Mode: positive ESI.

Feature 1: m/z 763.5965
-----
95.084 / 5% (C7H11+)
402.300 / 49% (C25H40NO3+)
744.576 / 13%
763.598 / 100% (C41H84N2O8P+ precursor)
-----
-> A weak lead: PE 36:1, C41H80NO8P, [M+NH4]+. Elutes at 19.9 min.

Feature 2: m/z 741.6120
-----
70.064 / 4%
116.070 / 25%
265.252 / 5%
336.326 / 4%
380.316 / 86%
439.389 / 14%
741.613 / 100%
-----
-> Ranked ion formulas (unconfirmed): C46H81N2O5+ (score 0.08, explains 94%). Small ions: 116.070 C5H10NO2+. Elutes at 20.4 min.

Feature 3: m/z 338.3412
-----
69.069 / 7% (C5H9+)
83.085 / 19% (C6H11+)
88.076 / 11% (C4H10NO+)
95.085 / 14% (C7H11+)
97.101 / 13% (C7H13+)
102.091 / 9% (C5H12NO+)
111.081 / 7% (C7H11O+)
114.091 / 9% (C6H12NO+)
121.100 / 8% (C9H13+)
125.095 / 5% (C8H13O+)
135.116 / 7% (C10H15+)
321.315 / 18% (C22H41O+)
338.341 / 100% (C22H44NO+ precursor)
-----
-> A weak lead: FA 22:1 amide, C22H43NO, [M+H]+. Elutes at 20.2 min.

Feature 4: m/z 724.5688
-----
184.073 / 4%
706.560 / 68% (C40H77NNaO7+)
722.553 / 16%
724.570 / 100% (C40H79NNaO8+ precursor)
-----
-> Best ion formula, uncertain: C40H79NNaO8+. Elutes at 19.6 min.

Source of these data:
Source: Lobophora
Instrument: impact II
Preparation in this study: Organic extracts (MeOH; BuOH and EtOAc fractions of Dichothrix) analyzed by LC-MS/MS on a Bruker impact II.
Data set: Sea Urchin Feeding studies
